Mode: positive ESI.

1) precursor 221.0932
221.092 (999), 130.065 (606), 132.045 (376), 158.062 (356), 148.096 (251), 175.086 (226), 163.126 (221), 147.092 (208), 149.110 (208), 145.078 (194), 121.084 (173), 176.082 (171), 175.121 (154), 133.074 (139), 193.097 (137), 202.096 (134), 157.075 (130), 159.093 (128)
Ion formula probably C11H13N2O3+. A better scan would help confirm this. Elutes at 0.8 min.

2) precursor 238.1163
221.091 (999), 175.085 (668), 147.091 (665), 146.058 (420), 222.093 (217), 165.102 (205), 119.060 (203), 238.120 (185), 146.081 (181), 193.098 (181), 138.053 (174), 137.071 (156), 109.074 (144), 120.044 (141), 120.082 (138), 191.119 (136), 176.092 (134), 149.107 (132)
Precursor loses NH3 to 221.091, C5H7NO3 to 109.074. Ranked ion formulas (unconfirmed): C9H17N3NaO3+ 0.56. Top candidate: [M+Na]+ of C9H17N3O3. Under C9H17N3NaO3+: fragments: 221.091 C9H14N2NaO3+, 175.085 C8H12N2NaO+, 165.102 C9H13N2O+, 149.107 C9H13N2+, 147.091 C9H11N2+, 146.081 C6H12NO3+, 146.058 C7H9NNaO+, 138.053 C5H9NNaO2+, 137.071 C7H9N2O+, 120.082 C8H10N+, 120.044 C7H6NO+, 119.060 C7H7N2+, 109.074 C4H10N2Na+. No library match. Elutes at 0.8 min.

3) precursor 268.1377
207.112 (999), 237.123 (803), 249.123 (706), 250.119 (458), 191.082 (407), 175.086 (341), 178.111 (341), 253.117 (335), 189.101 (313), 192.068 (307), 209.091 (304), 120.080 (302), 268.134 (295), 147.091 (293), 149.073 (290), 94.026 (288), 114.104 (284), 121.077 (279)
No formula scored well. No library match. Elutes at 0.8 min.

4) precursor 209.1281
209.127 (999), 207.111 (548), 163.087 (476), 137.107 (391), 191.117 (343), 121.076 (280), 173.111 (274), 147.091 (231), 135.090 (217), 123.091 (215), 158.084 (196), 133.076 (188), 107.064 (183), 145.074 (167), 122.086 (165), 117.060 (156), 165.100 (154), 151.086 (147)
Ion formula C11H17N2O2+; adduct and structure open. Elutes at 0.8 min.

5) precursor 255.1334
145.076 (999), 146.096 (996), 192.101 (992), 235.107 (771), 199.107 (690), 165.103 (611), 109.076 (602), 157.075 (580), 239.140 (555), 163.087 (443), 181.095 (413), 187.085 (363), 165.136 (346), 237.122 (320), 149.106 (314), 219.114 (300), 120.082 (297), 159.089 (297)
Likely formula C12H18N2O4 ([M+H]+, ion C12H19N2O4+). Elutes at 0.9 min.
Annotated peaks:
- 237.122: C12H17N2O3+ (loss of H2O)
- 219.114: C12H15N2O2+ (loss of 2 H2O)
- 199.107: C9H15N2O3+ (loss of C3H4O)
- 192.101: C11H14NO2+ (loss of CH5NO2)
- 187.085: C11H11N2O+ (loss of CH8O3)
- 165.103: C9H13N2O+ (loss of C3H6O3)
- 163.087: C9H11N2O+ (loss of C3H8O3)
- 157.075: C10H9N2+ (loss of C2H10O4)
- 146.096: C10H12N+ (loss of C2H7NO4)
- 145.076: C9H9N2+ (loss of C3H10O4)
- 120.082: C8H10N+ (loss of C4H9NO4)
- 109.076: C6H9N2+ (loss of C6H10O4)

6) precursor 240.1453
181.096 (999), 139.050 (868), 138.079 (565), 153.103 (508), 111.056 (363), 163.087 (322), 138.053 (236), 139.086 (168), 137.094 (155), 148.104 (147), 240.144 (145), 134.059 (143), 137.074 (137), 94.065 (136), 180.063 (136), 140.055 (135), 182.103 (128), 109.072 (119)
Ion formula probably C10H18N5O2+. This spectrum alone may not be enough to confirm it. Elutes at 0.9 min.
Annotated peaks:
- 240.144: C10H18N5O2+ (precursor)
- 181.096: C9H13N2O2+ (loss of CH5N3)
- 180.063: C7H8N4O2+•
- 163.087: C9H11N2O+ (loss of CH7N3O)
- 153.103: C8H13N2O+ (loss of C2H5N3O)
- 139.086: C7H11N2O+ (loss of C3H7N3O)
- 139.050: C6H7N2O2+ (loss of C4H11N3)
- 138.053: C5H6N4O+•
- 137.094: C7H11N3+•
- 134.059: C8H8NO+ (loss of C2H10N4O)
- 111.056: C5H7N2O+ (loss of C5H11N3O)
- 94.065: C6H8N+ (loss of C4H10N4O2)

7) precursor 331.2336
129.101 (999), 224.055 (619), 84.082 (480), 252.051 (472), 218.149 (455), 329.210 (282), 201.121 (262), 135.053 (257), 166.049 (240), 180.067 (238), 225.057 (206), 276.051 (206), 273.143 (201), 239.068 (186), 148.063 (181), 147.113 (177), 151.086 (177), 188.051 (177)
Ion formula C15H31N4O4+; adduct and structure open. A better scan would help confirm this. Some main peaks are unassigned, so the spectrum may be mixed. Elutes at 1.0 min.

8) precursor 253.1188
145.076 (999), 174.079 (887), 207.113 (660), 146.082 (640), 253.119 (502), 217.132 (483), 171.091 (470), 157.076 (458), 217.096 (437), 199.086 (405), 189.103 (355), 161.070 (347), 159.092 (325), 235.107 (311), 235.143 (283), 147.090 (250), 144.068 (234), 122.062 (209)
Likely formula C12H16N2O4 ([M+H]+, ion C12H17N2O4+). A better scan would help confirm this. Elutes at 1.0 min.
Annotated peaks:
- 253.119: C12H17N2O4+ (precursor)
- 235.107: C12H15N2O3+ (loss of H2O)
- 217.096: C12H13N2O2+ (loss of 2 H2O)
- 207.113: C11H15N2O2+ (loss of CH2O2)
- 199.086: C12H11N2O+ (loss of 3 H2O)
- 189.103: C11H13N2O+ (loss of CH2O2 + H2O)
- 174.079: C10H10N2O+•
- 171.091: C11H11N2+ (loss of CH6O4)
- 161.070: C9H9N2O+ (loss of C3H8O3)
- 159.092: C10H11N2+ (loss of C2H6O4)
- 157.076: C10H9N2+ (loss of C2H8O4)
- 146.082: C6H12NO3+ (loss of C6H5NO)
- 145.076: C9H9N2+ (loss of C3H8O4)
- 144.068: C9H8N2+•
Candidates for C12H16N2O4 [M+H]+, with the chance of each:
- 1-(6-methyl-1H-benzimidazol-2-yl)butane-1,2,3,4-tetrol, Cc1ccc2nc(C(O)C(O)C(O)CO)[nH]c2c1: 0.10
- 3-ethyl-2,5-pyrazinedipropanoic acid, CCc1nc(CCC(=O)O)cnc1CCC(=O)O: 0.04
- other: 0.86

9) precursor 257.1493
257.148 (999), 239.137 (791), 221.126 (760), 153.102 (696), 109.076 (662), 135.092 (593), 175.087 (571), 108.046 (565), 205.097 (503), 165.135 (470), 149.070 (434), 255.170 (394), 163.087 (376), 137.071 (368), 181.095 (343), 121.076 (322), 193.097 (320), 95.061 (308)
Ion formula probably C12H21N2O4+. Elutes at 1.1 min.
Annotated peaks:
- 257.148: C12H21N2O4+ (precursor)
- 205.097: C11H13N2O2+ (loss of CH8O2)
- 193.097: C10H13N2O2+ (loss of C2H8O2)
- 175.087: C10H11N2O+ (loss of C2H10O3)
- 163.087: C9H11N2O+ (loss of C3H10O3)
- 153.102: C8H13N2O+ (loss of C4H8O3)
- 137.071: C7H9N2O+ (loss of C5H12O3)
- 135.092: C8H11N2+ (loss of C4H10O4)
- 121.076: C7H9N2+ (loss of C5H12O4)
- 109.076: C6H9N2+ (loss of C6H12O4)
- 95.061: C5H7N2+ (loss of C7H14O4)

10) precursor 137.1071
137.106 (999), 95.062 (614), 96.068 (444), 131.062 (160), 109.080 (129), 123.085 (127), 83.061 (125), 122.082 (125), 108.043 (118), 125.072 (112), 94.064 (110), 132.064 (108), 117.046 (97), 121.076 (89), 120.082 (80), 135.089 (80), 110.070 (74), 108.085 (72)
Likely formula C8H12N2 ([M+H]+, ion C8H13N2+). Elutes at 1.1 min.

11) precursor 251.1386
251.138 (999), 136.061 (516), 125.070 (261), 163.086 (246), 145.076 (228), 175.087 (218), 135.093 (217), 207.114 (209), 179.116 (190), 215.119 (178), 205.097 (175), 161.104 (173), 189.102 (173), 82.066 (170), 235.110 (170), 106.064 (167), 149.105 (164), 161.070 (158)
Likely formula C13H18N2O3 ([M+H]+, ion C13H19N2O3+). A better scan would help confirm this. Elutes at 1.1 min.
Annotated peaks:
- 251.138: C13H19N2O3+ (precursor)
- 215.119: C13H15N2O+ (loss of 2 H2O)
- 207.114: C11H15N2O2+ (loss of C2H4O)
- 205.097: C11H13N2O2+ (loss of C2H6O)
- 189.102: C11H13N2O+ (loss of C2H6O2)
- 175.087: C10H11N2O+ (loss of C3H8O2)
- 163.086: C9H11N2O+ (loss of C4H8O2)
- 145.076: C9H9N2+ (loss of C4H10O3)
- 125.070: C6H9N2O+ (loss of C7H10O2)
- 106.064: C7H8N+ (loss of C6H11NO3)
- 82.066: C5H8N+ (loss of C8H11NO3)

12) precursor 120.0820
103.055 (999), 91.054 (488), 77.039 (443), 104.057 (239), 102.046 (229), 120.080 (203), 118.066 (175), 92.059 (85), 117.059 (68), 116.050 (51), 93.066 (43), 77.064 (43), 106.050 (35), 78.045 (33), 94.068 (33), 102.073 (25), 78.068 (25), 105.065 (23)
Precursor loses NH3 to 103.055. Small ions: 118.066 C8H8N+, 103.055 C8H7+, 91.054 C7H7+, 77.039 C6H5+. Commonly read as 91.054 (benzyl or tropylium), though other structures fit. No formula scored well. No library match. Elutes at 1.1 min.

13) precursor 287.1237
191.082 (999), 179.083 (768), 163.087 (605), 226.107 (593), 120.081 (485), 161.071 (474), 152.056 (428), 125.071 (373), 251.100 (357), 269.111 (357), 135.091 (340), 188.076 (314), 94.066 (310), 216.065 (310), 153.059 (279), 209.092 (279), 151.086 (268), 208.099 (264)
Likely formula C12H18N2O6 ([M+H]+, ion C12H19N2O6+). Elutes at 1.2 min.
Annotated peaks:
- 269.111: C12H17N2O5+ (loss of H2O)
- 226.107: C11H16NO4+ (loss of CH3NO2)
- 216.065: C12H10NO3+ (loss of H9NO3)
- 209.092: C10H13N2O3+ (loss of C2H6O3)
- 191.082: C10H11N2O2+ (loss of C2H8O4)
- 179.083: C9H11N2O2+ (loss of C3H8O4)
- 163.087: C9H11N2O+ (loss of C3H8O5)
- 161.071: C9H9N2O+ (loss of C3H10O5)
- 152.056: C4H10NO5+ (loss of C8H9NO)
- 151.086: C8H11N2O+ (loss of C4H8O5)
- 135.091: C8H11N2+ (loss of C4H8O6)
- 125.071: C6H9N2O+ (loss of C6H10O5)
- 120.081: C8H10N+ (loss of C4H9NO6)
- 94.066: C6H8N+ (loss of C6H11NO6)

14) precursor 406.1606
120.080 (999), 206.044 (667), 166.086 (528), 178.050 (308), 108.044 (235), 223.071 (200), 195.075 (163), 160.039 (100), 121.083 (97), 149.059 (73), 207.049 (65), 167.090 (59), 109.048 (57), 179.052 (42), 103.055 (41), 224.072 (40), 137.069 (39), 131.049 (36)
Likely formula C19H23N3O7 ([M+H]+, ion C19H24N3O7+). Elutes at 1.2 min.
Annotated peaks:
- 223.071: C10H11N2O4+ (loss of C9H13NO3)
- 206.044: C10H8NO4+
- 178.050: C9H8NO3+
- 166.086: C9H12NO2+
- 160.039: C9H6NO2+
- 149.059: C9H9O2+
- 120.080: C8H10N+
- 108.044: C6H6NO+
- 103.055: C8H7+

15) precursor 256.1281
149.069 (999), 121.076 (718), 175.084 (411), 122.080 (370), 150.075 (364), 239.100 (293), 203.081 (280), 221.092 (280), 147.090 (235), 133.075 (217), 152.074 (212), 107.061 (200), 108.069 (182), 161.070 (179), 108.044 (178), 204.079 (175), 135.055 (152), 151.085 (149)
Ion formula probably C11H18N3O4+. Elutes at 1.2 min.
Annotated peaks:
- 221.092: C11H13N2O3+ (loss of H2O + NH3)
- 203.081: C11H11N2O2+ (loss of 2 H2O + NH3)
- 161.070: C9H9N2O+ (loss of C2H9NO3)
- 135.055: C7H7N2O+ (loss of C4H11NO3)
- 133.075: C8H9N2+ (loss of C3H9NO4)
- 121.076: C7H9N2+ (loss of C4H9NO4)
- 108.069: C6H8N2+•
- 108.044: C6H6NO+ (loss of C5H12N2O3)
- 107.061: C6H7N2+ (loss of C5H11NO4)

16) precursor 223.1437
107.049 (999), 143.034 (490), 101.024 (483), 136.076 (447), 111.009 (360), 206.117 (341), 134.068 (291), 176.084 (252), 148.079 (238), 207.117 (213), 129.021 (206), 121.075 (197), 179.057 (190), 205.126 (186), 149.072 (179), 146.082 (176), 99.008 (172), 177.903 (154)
Ion formula probably C12H19N2O2+. Some main peaks are unassigned, so the spectrum may be mixed. Elutes at 1.3 min.

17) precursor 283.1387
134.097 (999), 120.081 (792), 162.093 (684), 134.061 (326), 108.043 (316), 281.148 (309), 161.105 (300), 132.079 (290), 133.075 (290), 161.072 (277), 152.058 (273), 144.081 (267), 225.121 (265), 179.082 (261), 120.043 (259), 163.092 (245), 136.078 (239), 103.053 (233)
Likely formula C12H18N4O4 ([M+H]+, ion C12H19N4O4+). A better scan would help confirm this. Elutes at 1.3 min.
Annotated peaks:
- 179.082: C9H11N2O2+ (loss of C3H8N2O2)
- 161.072: C9H9N2O+ (loss of C3H10N2O3)
- 152.058: C7H8N2O2+•
- 144.081: C10H10N+ (loss of C2H9N3O4)
- 134.097: C9H12N+ (loss of C3H7N3O4)
- 134.061: C8H8NO+ (loss of C4H11N3O3)
- 120.081: C8H10N+ (loss of C4H9N3O4)
- 120.043: C7H6NO+ (loss of C5H13N3O3)

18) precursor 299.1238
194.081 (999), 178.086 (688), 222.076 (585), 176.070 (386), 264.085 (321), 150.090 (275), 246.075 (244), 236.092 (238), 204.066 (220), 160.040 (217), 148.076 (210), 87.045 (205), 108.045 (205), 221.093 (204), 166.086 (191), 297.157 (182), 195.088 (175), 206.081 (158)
Ion formula probably C13H19N2O6+. Elutes at 1.3 min.
Annotated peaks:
- 264.085: C13H14NO5+ (loss of H2O + NH3)
- 246.075: C13H12NO4+ (loss of 2 H2O + NH3)
- 236.092: C12H14NO4+ (loss of CH5NO2)
- 222.076: C11H12NO4+ (loss of C2H7NO2)
- 221.093: C11H13N2O3+ (loss of C2H6O3)
- 206.081: C11H12NO3+ (loss of C2H7NO3)
- 204.066: C11H10NO3+ (loss of C2H9NO3)
- 195.088: C7H15O6+ (loss of C6H4N2)
- 194.081: C10H12NO3+ (loss of C3H7NO3)
- 178.086: C10H12NO2+ (loss of C3H7NO4)
- 176.070: C10H10NO2+ (loss of C3H9NO4)
- 166.086: C9H12NO2+ (loss of C4H7NO4)
- 160.040: C9H6NO2+ (loss of C4H13NO4)
- 148.076: C9H10NO+ (loss of C4H9NO5)
- 108.045: C6H6NO+ (loss of C7H13NO5)
- 87.045: C4H7O2+

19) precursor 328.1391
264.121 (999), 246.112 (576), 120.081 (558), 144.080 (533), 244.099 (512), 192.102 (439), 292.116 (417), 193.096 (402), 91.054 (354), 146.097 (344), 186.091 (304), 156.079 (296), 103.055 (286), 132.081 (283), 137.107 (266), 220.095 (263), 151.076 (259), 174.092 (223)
Likely O=CC(NC(Cc1ccccc1)C(=O)O)C(O)C(O)C(O)CO or a close isomer (C15H21NO7, [M+H]+). Likely class: Carboxylic acids and derivatives. Elutes at 1.3 min.
Annotated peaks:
- 246.112: C14H16NO3+ (loss of CH6O4)
- 220.095: C12H14NO3+ (loss of C3H8O4)
- 192.102: C11H14NO2+ (loss of C4H8O5)
- 186.091: C12H12NO+ (loss of C3H10O6)
- 174.092: C11H12NO+ (loss of C4H10O6)
- 151.076: C9H11O2+ (loss of C6H11NO5)
- 146.097: C10H12N+ (loss of C5H10O7)
- 144.080: C10H10N+ (loss of C5H12O7)
- 132.081: C9H10N+ (loss of C6H12O7)
- 120.081: C8H10N+
- 103.055: C8H7+
- 91.054: C7H7+
Candidates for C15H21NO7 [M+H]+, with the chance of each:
- O=CC(NC(Cc1ccccc1)C(=O)O)C(O)C(O)C(O)CO: 0.50
- O=C(NC(CO)Cc1ccccc1)C1OC(O)(CO)C(O)C1O: 0.05
- other: 0.45

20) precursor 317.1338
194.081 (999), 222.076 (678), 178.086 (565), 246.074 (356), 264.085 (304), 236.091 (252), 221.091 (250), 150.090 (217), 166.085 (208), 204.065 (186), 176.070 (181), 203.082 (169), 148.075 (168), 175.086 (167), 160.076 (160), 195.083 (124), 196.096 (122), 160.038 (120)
Ion formula probably C13H21N2O7+. Elutes at 1.4 min.
Annotated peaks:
- 264.085: C13H14NO5+ (loss of 2 H2O + NH3)
- 246.074: C13H12NO4+ (loss of H9NO3)
- 236.091: C12H14NO4+ (loss of CH7NO3)
- 222.076: C11H12NO4+ (loss of C2H9NO3)
- 221.091: C11H13N2O3+ (loss of C2H8O4)
- 204.065: C11H10NO3+ (loss of C2H11NO4)
- 203.082: C11H11N2O2+ (loss of C2H10O5)
- 196.096: C10H14NO3+ (loss of C3H7NO4)
- 194.081: C10H12NO3+ (loss of C3H9NO4)
- 178.086: C10H12NO2+ (loss of C3H9NO5)
- 176.070: C10H10NO2+ (loss of C3H11NO5)
- 175.086: C10H11N2O+ (loss of C3H10O6)
- 160.076: C10H10NO+ (loss of C3H11NO6)
- 160.038: C9H6NO2+ (loss of C4H15NO5)
- 150.090: C9H12NO+ (loss of C4H9NO6)
- 148.075: C9H10NO+ (loss of C4H11NO6)

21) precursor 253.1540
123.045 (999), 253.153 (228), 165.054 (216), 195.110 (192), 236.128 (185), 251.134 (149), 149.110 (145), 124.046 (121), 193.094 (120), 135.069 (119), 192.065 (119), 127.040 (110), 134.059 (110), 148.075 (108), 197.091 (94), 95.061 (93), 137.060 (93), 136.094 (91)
Ion formula probably C13H21N2O3+. Elutes at 1.5 min.
Annotated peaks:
- 253.153: C13H21N2O3+ (precursor)
- 236.128: C13H18NO3+ (loss of NH3)
- 197.091: C9H13N2O3+ (loss of C4H8)
- 165.054: C9H9O3+ (loss of C4H12N2)
- 148.075: C9H10NO+ (loss of C4H11NO2)
- 137.060: C8H9O2+ (loss of C5H12N2O)
- 135.069: C8H9NO+•
- 134.059: C8H8NO+ (loss of C5H13NO2)
- 127.040: C9H5N+•
- 123.045: C7H7O2+ (loss of C6H14N2O)
- 95.061: C5H7N2+ (loss of C8H14O3)
Candidates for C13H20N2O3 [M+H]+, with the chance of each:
- N-(4-aminobutyl)-3-(3,4-dihydroxyphenyl)propanimidic acid, NCCCCNC(=O)CCc1ccc(O)c(O)c1: 0.14
- other: 0.86

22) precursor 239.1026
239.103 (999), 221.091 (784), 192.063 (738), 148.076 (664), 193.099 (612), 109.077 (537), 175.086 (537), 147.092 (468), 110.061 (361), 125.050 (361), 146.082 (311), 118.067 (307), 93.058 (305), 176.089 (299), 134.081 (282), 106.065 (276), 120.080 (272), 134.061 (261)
Likely formula C11H14N2O4 ([M+H]+, ion C11H15N2O4+). Elutes at 1.5 min.
Annotated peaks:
- 239.103: C11H15N2O4+ (precursor)
- 221.091: C11H13N2O3+ (loss of H2O)
- 175.086: C10H11N2O+ (loss of CH2O2 + H2O)
- 148.076: C9H10NO+ (loss of C2H5NO3)
- 147.092: C9H11N2+ (loss of C2H4O4)
- 146.082: C6H12NO3+ (loss of C5H3NO)
- 134.081: C5H12NO3+ (loss of C6H3NO)
- 120.080: C8H10N+ (loss of C3H5NO4)
- 110.061: C6H8NO+ (loss of C5H7NO3)
- 109.077: C6H9N2+ (loss of C5H6O4)
- 106.065: C7H8N+ (loss of C4H7NO4)
- 93.058: C6H7N+•

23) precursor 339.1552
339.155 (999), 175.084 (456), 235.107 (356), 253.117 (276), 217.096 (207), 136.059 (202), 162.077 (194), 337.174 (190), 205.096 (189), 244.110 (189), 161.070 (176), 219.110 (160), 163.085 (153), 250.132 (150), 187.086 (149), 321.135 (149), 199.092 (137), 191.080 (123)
Ranked ion formulas (unconfirmed): C16H23N2O6+ 0.25. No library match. Elutes at 1.6 min.

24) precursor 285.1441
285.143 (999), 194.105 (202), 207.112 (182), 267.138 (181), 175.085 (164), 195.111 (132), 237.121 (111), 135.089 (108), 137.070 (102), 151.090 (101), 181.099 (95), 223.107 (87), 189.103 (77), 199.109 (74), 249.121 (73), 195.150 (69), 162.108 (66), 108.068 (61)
Likely formula C13H20N2O5 ([M+H]+, ion C13H21N2O5+). Elutes at 1.7 min.
Annotated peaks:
- 285.143: C13H21N2O5+ (precursor)
- 223.107: C11H15N2O3+ (loss of C2H6O2)
- 207.112: C11H15N2O2+ (loss of C2H6O3)
- 199.109: C9H15N2O3+ (loss of C4H6O2)
- 195.150: C11H19N2O+ (loss of C2H2O4)
- 194.105: C10H14N2O2+•
- 189.103: C11H13N2O+ (loss of C2H8O4)
- 137.070: C7H9N2O+ (loss of C6H12O4)
- 108.068: C6H8N2+•

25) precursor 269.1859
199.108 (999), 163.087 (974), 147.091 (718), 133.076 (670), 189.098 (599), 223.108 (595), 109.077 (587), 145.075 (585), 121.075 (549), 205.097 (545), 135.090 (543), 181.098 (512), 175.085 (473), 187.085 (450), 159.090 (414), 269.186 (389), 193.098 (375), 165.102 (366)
Ranked ion formulas (unconfirmed): C14H25N2O3+ 0.21. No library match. Elutes at 1.7 min.

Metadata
Organism or sample type: Solanum tuberosum
Acquired on: maXis Impact
Method: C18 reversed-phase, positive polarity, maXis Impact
Flesh color: White
Material: potato tuber
Treatment: Fries
Strain: Atlantic
Dataset: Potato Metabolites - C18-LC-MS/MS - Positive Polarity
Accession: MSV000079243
